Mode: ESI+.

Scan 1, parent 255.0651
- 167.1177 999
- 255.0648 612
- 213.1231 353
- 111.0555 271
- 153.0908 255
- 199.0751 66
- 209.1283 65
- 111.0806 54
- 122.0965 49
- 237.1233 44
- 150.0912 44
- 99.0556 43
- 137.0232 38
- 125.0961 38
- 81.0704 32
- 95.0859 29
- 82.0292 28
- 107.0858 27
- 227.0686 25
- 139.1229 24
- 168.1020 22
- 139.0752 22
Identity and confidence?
Small ions: 111.0806 C7H11O+, 111.0555 C5H7N2O+. Formula: undetermined. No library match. RT 9.5 min.

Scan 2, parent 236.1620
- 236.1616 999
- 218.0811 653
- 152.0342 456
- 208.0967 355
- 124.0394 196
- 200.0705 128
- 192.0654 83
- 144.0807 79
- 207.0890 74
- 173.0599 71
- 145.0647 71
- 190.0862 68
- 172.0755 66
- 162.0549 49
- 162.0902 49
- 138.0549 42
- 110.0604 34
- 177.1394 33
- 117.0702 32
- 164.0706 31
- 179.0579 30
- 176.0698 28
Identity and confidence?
Composition C12H23NNaO2+; not identified further. This ion alone may not settle the call. RT 9.5 min.

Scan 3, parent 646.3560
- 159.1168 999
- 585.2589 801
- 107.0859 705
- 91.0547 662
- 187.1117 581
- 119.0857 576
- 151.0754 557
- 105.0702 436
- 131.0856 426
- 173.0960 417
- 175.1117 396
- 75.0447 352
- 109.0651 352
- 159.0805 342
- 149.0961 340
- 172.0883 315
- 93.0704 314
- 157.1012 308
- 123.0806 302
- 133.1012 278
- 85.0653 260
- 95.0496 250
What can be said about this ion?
Tentative composition C35H52NO10+. This scan alone may not settle the call. RT 9.5 min.
Peaks: m/z 75.0447 C3H7O2+; m/z 85.0653 C5H9O+; m/z 91.0547 C7H7+; m/z 93.0704 C7H9+; m/z 95.0496 C6H7O+; m/z 105.0702 C8H9+; m/z 107.0859 C8H11+; m/z 109.0651 C7H9O+; m/z 119.0857 C9H11+; m/z 123.0806 C8H11O+; m/z 131.0856 C10H11+; m/z 133.1012 C10H13+; m/z 149.0961 C10H13O+; m/z 151.0754 C9H11O2+; m/z 157.1012 C12H13+; m/z 159.0805 C11H11O+; m/z 159.1168 C12H15+; m/z 172.0883 C12H12O+•; m/z 173.0960 C12H13O+; m/z 175.1117 C12H15O+; m/z 187.1117 C13H15O+

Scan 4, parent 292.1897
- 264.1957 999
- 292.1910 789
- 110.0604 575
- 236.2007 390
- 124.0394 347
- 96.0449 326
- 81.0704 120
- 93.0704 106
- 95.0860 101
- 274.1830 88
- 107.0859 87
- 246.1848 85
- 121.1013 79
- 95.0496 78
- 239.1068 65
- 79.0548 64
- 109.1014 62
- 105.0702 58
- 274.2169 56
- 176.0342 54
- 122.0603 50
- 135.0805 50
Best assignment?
Losses from the precursor: CO to 264.1957. Small ions: 135.0805 C9H11O+, 124.0394 C6H6NO2+, 122.0603 C7H8NO+, 121.1013 C9H13+, 110.0604 C6H8NO+, 109.1014 C8H13+, 107.0859 C8H11+, 105.0702 C8H9+, 96.0449 C5H6NO+, 95.0860 C7H11+, 95.0496 C6H7O+, 93.0704 C7H9+, 81.0704 C6H9+, 79.0548 C6H7+. Formula: undetermined. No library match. RT 9.6 min.

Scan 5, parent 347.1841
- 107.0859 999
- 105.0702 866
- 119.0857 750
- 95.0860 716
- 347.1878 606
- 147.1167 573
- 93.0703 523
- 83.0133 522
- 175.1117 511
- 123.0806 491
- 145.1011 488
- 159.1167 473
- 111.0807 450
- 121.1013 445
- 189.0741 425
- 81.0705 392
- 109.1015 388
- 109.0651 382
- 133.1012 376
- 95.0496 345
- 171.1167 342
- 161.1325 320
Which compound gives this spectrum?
Small ions: 171.1167 C13H15+, 161.1325 C12H17+, 159.1167 C12H15+, 147.1167 C11H15+, 145.1011 C11H13+, 133.1012 C10H13+, 123.0806 C8H11O+, 121.1013 C9H13+, 119.0857 C9H11+, 111.0807 C7H11O+, 109.1015 C8H13+, 109.0651 C7H9O+, 107.0859 C8H11+, 105.0702 C8H9+, 95.0860 C7H11+, 95.0496 C6H7O+, 93.0703 C7H9+, 83.0133 C4H3O2+, 81.0705 C6H9+. Formula: undetermined. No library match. RT 9.6 min.

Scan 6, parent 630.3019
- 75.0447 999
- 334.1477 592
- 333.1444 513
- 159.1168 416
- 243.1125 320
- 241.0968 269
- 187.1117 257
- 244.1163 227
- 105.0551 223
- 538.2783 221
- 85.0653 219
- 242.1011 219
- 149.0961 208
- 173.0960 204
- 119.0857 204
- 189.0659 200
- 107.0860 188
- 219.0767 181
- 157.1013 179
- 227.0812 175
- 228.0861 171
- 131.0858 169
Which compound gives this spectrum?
Small ions: 173.0960 C12H13O+, 159.1168 C12H15+, 157.1013 C12H13+, 149.0961 C10H13O+, 131.0858 C10H11+, 119.0857 C9H11+, 107.0860 C8H11+, 105.0551 C4H9O3+, 85.0653 C5H9O+. Formula: undetermined. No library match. RT 9.6 min.

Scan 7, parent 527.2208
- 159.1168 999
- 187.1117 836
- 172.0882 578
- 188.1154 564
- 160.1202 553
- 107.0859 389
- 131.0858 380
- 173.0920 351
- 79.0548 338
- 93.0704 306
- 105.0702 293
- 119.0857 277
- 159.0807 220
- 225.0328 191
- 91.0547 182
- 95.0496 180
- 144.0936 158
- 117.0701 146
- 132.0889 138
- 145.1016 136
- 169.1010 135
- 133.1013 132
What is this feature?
Small ions: 173.0920 C7H13N2O3+, 159.1168 C12H15+, 145.1016 C11H13+, 133.1013 C10H13+, 131.0858 C10H11+, 119.0857 C9H11+, 117.0701 C9H9+, 107.0859 C8H11+, 105.0702 C8H9+, 95.0496 C6H7O+, 93.0704 C7H9+, 91.0547 C7H7+. Often a marker: 91.0547 (benzyl or tropylium); isomers are possible. Candidate ion formulas, none certain: C28H35N2O6S+ 0.36. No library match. RT 9.6 min.

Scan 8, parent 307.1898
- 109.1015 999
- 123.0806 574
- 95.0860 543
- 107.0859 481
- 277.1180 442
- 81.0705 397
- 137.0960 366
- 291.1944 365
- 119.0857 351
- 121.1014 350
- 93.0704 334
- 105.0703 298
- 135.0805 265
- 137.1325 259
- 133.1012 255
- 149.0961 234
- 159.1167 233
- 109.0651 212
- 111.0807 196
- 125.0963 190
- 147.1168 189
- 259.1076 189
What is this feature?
Tentative composition C18H27O4+. RT 9.6 min.
Peaks: m/z 81.0705 C6H9+; m/z 93.0704 C7H9+; m/z 95.0860 C7H11+; m/z 105.0703 C8H9+; m/z 107.0859 C8H11+; m/z 109.0651 C7H9O+; m/z 109.1015 C8H13+; m/z 111.0807 C7H11O+; m/z 119.0857 C9H11+; m/z 121.1014 C9H13+; m/z 123.0806 C8H11O+; m/z 125.0963 C8H13O+; m/z 133.1012 C10H13+; m/z 135.0805 C9H11O+; m/z 137.0960 C9H13O+; m/z 137.1325 C10H17+; m/z 147.1168 C11H15+; m/z 149.0961 C10H13O+; m/z 159.1167 C12H15+

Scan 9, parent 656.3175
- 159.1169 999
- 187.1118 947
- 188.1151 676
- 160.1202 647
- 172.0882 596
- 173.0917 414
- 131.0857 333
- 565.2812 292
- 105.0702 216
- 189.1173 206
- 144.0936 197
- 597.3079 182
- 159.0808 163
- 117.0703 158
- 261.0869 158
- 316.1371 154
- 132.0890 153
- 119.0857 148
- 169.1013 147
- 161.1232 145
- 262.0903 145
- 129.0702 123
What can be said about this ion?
Small ions: 169.1013 C13H13+, 159.1169 C12H15+, 131.0857 C10H11+, 129.0702 C10H9+, 119.0857 C9H11+, 117.0703 C9H9+, 105.0702 C8H9+. Formula: undetermined. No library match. RT 9.6 min.

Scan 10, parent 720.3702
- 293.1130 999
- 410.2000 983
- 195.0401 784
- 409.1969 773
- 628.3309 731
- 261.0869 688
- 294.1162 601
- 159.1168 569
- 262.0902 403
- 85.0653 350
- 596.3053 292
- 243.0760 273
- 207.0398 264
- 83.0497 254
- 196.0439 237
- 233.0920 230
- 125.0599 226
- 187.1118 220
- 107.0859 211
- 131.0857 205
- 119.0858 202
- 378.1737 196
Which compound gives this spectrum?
Small ions: 159.1168 C12H15+, 131.0857 C10H11+, 125.0599 C7H9O2+, 119.0858 C9H11+, 107.0859 C8H11+, 85.0653 C5H9O+, 83.0497 C5H7O+. Formula: undetermined. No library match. RT 9.6 min.

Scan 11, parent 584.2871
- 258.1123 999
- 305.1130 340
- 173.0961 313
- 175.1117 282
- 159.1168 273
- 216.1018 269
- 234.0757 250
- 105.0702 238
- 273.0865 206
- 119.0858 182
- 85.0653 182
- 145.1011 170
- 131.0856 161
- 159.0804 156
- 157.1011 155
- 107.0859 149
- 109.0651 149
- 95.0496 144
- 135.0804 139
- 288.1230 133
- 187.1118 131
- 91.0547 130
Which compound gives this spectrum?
Small ions: 173.0961 C12H13O+, 159.1168 C12H15+, 159.0804 C11H11O+, 157.1011 C12H13+, 145.1011 C11H13+, 135.0804 C9H11O+, 131.0856 C10H11+, 119.0858 C9H11+, 109.0651 C7H9O+, 107.0859 C8H11+, 105.0702 C8H9+, 95.0496 C6H7O+, 91.0547 C7H7+, 85.0653 C5H9O+. Formula: undetermined. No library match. RT 9.6 min.

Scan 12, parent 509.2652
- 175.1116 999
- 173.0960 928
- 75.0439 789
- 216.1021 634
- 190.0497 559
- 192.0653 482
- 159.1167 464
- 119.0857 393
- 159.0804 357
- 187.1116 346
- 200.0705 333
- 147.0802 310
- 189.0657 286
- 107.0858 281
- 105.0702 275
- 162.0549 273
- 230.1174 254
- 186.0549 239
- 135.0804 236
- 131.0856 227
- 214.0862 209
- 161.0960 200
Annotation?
Small ions: 173.0960 C12H13O+, 161.0960 C11H13O+, 159.1167 C12H15+, 159.0804 C11H11O+, 135.0804 C9H11O+, 131.0856 C10H11+, 119.0857 C9H11+, 107.0858 C8H11+, 105.0702 C8H9+, 75.0439 C3H7O2+. Candidate ion formulas, none certain: C29H37N2O6+ 0.24. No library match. RT 9.6 min.

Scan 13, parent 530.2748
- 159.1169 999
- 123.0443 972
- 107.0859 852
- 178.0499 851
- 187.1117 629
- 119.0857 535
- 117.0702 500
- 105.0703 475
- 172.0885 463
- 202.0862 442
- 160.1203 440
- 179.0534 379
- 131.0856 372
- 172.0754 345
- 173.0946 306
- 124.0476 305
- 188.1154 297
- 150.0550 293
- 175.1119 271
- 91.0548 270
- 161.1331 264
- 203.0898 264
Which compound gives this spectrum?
Small ions: 161.1331 C12H17+, 159.1169 C12H15+, 150.0550 C8H8NO2+, 131.0856 C10H11+, 123.0443 C7H7O2+, 119.0857 C9H11+, 117.0702 C9H9+, 107.0859 C8H11+, 105.0703 C8H9+, 91.0548 C7H7+. Often a marker: 91.0548 (benzyl or tropylium); isomers are possible. Formula: undetermined. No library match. RT 9.6 min.

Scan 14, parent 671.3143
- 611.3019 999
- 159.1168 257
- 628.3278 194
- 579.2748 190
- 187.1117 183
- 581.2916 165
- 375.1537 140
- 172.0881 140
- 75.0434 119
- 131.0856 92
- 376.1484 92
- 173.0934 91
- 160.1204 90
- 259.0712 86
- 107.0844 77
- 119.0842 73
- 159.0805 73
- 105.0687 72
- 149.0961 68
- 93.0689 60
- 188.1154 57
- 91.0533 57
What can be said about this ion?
Small ions: 159.1168 C12H15+, 149.0961 C10H13O+, 131.0856 C10H11+. Formula: undetermined. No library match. RT 9.6 min.

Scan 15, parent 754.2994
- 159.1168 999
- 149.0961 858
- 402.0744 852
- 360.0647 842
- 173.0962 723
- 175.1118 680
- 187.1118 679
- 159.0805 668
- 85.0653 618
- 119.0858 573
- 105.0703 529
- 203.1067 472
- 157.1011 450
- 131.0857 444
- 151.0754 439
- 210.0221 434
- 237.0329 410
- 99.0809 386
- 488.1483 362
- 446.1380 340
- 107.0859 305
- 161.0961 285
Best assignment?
Small ions: 161.0961 C11H13O+, 159.1168 C12H15+, 157.1011 C12H13+, 149.0961 C10H13O+, 131.0857 C10H11+, 119.0858 C9H11+, 107.0859 C8H11+, 105.0703 C8H9+, 99.0809 C6H11O+, 85.0653 C5H9O+. Formula: undetermined. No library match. RT 9.6 min.

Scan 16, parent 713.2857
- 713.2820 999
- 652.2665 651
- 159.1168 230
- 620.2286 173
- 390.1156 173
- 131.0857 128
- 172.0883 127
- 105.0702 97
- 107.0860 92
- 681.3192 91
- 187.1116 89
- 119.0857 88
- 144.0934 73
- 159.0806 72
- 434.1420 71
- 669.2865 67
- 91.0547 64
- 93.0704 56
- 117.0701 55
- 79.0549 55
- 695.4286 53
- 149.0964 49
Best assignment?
Small ions: 159.1168 C12H15+, 149.0964 C10H13O+, 131.0857 C10H11+, 119.0857 C9H11+, 117.0701 C9H9+, 107.0860 C8H11+, 105.0702 C8H9+, 93.0704 C7H9+, 91.0547 C7H7+. Formula: undetermined. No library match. RT 9.7 min.

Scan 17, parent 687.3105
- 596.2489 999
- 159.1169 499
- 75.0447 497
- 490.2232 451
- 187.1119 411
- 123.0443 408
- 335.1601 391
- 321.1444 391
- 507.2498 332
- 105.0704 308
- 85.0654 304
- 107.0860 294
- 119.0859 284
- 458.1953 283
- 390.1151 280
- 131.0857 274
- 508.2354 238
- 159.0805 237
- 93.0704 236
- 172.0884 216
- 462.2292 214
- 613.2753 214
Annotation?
Losses from the precursor: C3H9NO2 to 596.2489. Small ions: 159.1169 C12H15+, 131.0857 C10H11+, 123.0443 C7H7O2+, 119.0859 C9H11+, 107.0860 C8H11+, 105.0704 C8H9+, 93.0704 C7H9+, 85.0654 C5H9O+. Formula: undetermined. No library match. RT 9.7 min.

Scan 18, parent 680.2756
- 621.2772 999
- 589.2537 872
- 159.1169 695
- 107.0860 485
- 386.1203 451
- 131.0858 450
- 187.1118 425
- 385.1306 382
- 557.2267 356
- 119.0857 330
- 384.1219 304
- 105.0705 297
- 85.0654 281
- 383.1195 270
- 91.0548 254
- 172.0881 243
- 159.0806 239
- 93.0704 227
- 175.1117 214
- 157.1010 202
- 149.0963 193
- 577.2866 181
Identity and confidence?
Small ions: 159.1169 C12H15+, 157.1010 C12H13+, 149.0963 C10H13O+, 131.0858 C10H11+, 119.0857 C9H11+, 107.0860 C8H11+, 93.0704 C7H9+, 91.0548 C7H7+, 85.0654 C5H9O+. Often a marker: 91.0548 (benzyl or tropylium); isomers are possible. Formula: undetermined. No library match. RT 9.7 min.

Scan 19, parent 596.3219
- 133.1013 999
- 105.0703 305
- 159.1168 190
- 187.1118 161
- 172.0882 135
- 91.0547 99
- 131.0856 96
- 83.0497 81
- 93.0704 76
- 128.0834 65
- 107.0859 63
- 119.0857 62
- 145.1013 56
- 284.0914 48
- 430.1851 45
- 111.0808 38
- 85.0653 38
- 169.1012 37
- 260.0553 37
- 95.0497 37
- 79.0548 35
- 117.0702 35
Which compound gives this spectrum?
Candidate ion formulas, none certain: C34H46NO8+ 0.82. If right, neutral C34H45NO8, [M+H]+. Under C34H46NO8+: main product ions: 284.0914 C16H14NO4+, 187.1118 C13H15O+, 159.1168 C12H15+, 145.1013 C11H13+, 133.1013 C10H13+, 131.0856 C10H11+, 119.0857 C9H11+, 107.0859 C8H11+, 105.0703 C8H9+, 93.0704 C7H9+, 91.0547 C7H7+, 83.0497 C5H7O+. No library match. RT 9.7 min.

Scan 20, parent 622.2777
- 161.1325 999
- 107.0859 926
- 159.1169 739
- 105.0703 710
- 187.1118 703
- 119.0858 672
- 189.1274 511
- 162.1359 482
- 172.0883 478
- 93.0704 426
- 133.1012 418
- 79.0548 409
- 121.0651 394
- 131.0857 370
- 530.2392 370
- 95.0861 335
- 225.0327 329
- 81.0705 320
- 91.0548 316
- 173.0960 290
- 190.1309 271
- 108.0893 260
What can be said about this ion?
Small ions: 173.0960 C12H13O+, 161.1325 C12H17+, 159.1169 C12H15+, 133.1012 C10H13+, 131.0857 C10H11+, 121.0651 C8H9O+, 119.0858 C9H11+, 107.0859 C8H11+, 105.0703 C8H9+, 95.0861 C7H11+, 93.0704 C7H9+, 91.0548 C7H7+, 81.0705 C6H9+. Often a marker: 91.0548 (benzyl or tropylium); isomers are possible. Candidate ion formulas, none certain: C31H45NO10P+ 0.16. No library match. RT 9.7 min.

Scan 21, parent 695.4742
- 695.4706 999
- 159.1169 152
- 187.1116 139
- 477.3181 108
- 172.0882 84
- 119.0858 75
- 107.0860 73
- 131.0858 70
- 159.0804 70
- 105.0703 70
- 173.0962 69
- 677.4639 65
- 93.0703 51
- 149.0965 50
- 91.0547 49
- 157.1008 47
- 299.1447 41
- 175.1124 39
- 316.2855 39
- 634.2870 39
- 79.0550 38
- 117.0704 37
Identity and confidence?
Losses from the precursor: H2O to 677.4639. Small ions: 159.1169 C12H15+, 159.0804 C11H11O+, 149.0965 C10H13O+, 131.0858 C10H11+, 119.0858 C9H11+, 117.0704 C9H9+, 107.0860 C8H11+, 105.0703 C8H9+, 93.0703 C7H9+, 91.0547 C7H7+. Often a marker: 91.0547 (benzyl or tropylium); isomers are possible. Formula: undetermined. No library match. RT 9.7 min.

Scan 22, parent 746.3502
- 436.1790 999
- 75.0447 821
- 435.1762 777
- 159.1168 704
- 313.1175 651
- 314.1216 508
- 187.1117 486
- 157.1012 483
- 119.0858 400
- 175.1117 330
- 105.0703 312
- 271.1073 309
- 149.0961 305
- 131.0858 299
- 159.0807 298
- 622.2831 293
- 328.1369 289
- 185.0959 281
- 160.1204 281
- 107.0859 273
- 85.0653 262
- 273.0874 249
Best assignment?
Small ions: 159.1168 C12H15+, 157.1012 C12H13+, 149.0961 C10H13O+, 131.0858 C10H11+, 119.0858 C9H11+, 107.0859 C8H11+, 105.0703 C8H9+, 85.0653 C5H9O+. Formula: undetermined. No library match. RT 9.7 min.

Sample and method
Organism or sample type: Streptomyces sp. 11-1-2
Instrument: Q Exactive
Run details: material: agar culture ethyl acetate extract; genotype: wild type; medium: yeast extract-malt extract-starch agar; strain: 11-1-2; time: 14 days
Title: Metabolomics of plant pathogen Streptomyces sp. 11-1-2
Repository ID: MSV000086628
